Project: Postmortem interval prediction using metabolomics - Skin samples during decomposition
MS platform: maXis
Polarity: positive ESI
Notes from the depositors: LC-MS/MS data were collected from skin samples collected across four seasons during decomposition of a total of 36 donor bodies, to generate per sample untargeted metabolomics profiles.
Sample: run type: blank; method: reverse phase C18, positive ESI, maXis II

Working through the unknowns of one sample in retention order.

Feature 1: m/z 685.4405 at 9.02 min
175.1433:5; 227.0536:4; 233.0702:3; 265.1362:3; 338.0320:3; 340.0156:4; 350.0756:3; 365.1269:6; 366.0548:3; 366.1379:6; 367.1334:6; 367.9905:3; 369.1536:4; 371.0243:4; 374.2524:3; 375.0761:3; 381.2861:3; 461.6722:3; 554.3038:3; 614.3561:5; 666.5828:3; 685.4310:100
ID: Tentative composition C42H63NaO4P+. This ion alone may not settle the call.

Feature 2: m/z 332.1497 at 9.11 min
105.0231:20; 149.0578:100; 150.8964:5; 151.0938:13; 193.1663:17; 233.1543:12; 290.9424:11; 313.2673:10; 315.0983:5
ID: Tentative composition C18H22NO5+. This scan alone may not settle the call. Much of the strong signal is not assigned to this ion.

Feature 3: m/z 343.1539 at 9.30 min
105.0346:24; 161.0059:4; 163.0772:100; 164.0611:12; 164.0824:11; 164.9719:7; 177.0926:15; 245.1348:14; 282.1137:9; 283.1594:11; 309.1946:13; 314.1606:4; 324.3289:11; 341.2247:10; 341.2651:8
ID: Likely Di(propylene glycol) dibenzoate, CC(COCC(C)OC(=O)c1ccccc1)OC(=O)c1ccccc1 (C20H22O5, [M+H]+).
Ranked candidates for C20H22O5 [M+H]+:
- Di(propylene glycol) dibenzoate, CC(COCC(C)OC(=O)c1ccccc1)OC(=O)c1ccccc1 0.76
- 3-(3-benzoyloxypropoxy)propyl benzoate, O=C(OCCCOCCCOC(=O)c1ccccc1)c1ccccc1 0.04
- 2-(2-benzoyloxypropoxy)propyl benzoate, CC(COC(=O)c1ccccc1)OCC(C)OC(=O)c1ccccc1 0.04
- none of these 0.16
Peak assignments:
- m/z 245.1348 C19H17+ loss of CH6O5
- m/z 177.0926 C11H13O2+ loss of C9H10O3
- m/z 163.0772 C10H11O2+ (*CC(C)OC(=O)c1ccccc1)
- m/z 105.0346 C7H5O+ benzoyl

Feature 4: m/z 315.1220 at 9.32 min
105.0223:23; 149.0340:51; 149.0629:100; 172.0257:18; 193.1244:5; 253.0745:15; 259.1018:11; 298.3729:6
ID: Tentative composition C16H20NaO5+. This scan alone may not settle the call. Much of the strong signal is not assigned to this ion.

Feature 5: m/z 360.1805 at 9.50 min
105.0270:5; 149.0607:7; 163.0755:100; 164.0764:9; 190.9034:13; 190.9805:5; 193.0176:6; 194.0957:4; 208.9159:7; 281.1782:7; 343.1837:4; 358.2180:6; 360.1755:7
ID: Likely Di(propylene glycol) dibenzoate, CC(COCC(C)OC(=O)c1ccccc1)OC(=O)c1ccccc1 or a close isomer (C20H22O5, [M+NH4]+). This scan alone may not settle the call.
Ranked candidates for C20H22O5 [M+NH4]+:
- Di(propylene glycol) dibenzoate, CC(COCC(C)OC(=O)c1ccccc1)OC(=O)c1ccccc1 0.46
- 2-(2-benzoyloxypropoxy)propyl benzoate, CC(COC(=O)c1ccccc1)OCC(C)OC(=O)c1ccccc1 0.19
- 2-(1-benzoyloxypropan-2-yloxy)propyl benzoate, CC(COC(=O)c1ccccc1)OC(C)COC(=O)c1ccccc1 0.09
- 3-(3-benzoyloxypropoxy)propyl benzoate, O=C(OCCCOCCCOC(=O)c1ccccc1)c1ccccc1 0.08
- none of these 0.18
Peak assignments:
- m/z 194.0957 C14H12N+ loss of C6H14O5
- m/z 163.0755 C10H11O2+ loss of C10H15NO3
- m/z 149.0607 C9H9O2+

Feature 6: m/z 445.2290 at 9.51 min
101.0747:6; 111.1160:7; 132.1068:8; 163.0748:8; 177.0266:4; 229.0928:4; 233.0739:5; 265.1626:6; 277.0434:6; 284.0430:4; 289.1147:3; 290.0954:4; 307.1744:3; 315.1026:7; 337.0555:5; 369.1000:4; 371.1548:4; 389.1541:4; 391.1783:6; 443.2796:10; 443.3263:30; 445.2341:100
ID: Tentative composition C20H39NaO7P+. This ion alone may not settle the call.

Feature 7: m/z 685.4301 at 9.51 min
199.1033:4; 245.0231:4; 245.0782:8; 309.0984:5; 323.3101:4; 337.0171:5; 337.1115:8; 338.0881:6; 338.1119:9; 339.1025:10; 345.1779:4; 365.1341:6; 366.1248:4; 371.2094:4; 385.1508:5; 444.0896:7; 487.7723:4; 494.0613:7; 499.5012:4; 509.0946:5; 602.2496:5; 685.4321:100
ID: Tentative composition C42H63NaO4P+. This ion alone may not settle the call.

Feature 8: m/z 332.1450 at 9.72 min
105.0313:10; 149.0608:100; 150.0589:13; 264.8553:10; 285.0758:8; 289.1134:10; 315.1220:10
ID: Composition C18H22NO5+; not identified further. This scan alone may not settle the call.
Ranked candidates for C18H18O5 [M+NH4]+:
- Diethylene glycol dibenzoate, O=C(OCCOCCOC(=O)c1ccccc1)c1ccccc1 0.30
- none of these 0.70
Peak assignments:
- m/z 315.1220 C18H19O5+ loss of NH3
- m/z 149.0608 C9H9O2+ loss of C9H13NO3

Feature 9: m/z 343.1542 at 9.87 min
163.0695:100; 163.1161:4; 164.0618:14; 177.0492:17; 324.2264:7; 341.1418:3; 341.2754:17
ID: Composition C20H23O5+; not identified further. This scan alone may not settle the call. Much of the strong signal is not assigned to this ion.

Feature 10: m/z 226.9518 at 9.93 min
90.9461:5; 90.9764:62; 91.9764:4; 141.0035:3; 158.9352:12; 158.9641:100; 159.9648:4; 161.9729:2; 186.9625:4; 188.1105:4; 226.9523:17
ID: Reads as inorganic or metal-containing ion.

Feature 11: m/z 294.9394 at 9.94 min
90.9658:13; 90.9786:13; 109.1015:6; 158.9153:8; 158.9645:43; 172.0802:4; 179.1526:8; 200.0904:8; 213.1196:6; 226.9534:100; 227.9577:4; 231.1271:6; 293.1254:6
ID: Reads as inorganic or metal-containing ion.

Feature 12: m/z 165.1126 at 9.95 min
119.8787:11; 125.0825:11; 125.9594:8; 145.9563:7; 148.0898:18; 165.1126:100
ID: Tentative composition C8H13N4+. This scan alone may not settle the call.

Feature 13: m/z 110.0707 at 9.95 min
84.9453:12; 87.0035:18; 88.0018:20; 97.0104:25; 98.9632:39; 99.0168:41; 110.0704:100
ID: Tentative composition C5H8N3+. This scan alone may not settle the call.

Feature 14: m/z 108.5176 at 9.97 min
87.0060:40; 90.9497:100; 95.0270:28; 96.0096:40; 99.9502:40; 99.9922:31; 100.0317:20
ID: Reads as inorganic or metal-containing ion. This scan alone may not settle the call.

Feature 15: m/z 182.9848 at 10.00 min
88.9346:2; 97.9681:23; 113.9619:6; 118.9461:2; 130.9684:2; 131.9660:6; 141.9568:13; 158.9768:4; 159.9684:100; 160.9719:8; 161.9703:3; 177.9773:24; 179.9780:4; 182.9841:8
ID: Reads as inorganic or metal-containing ion.

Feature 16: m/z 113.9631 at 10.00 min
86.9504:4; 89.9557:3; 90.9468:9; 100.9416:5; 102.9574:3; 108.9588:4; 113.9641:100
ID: Reads as iron adduct ion (FeC2H4NO+).
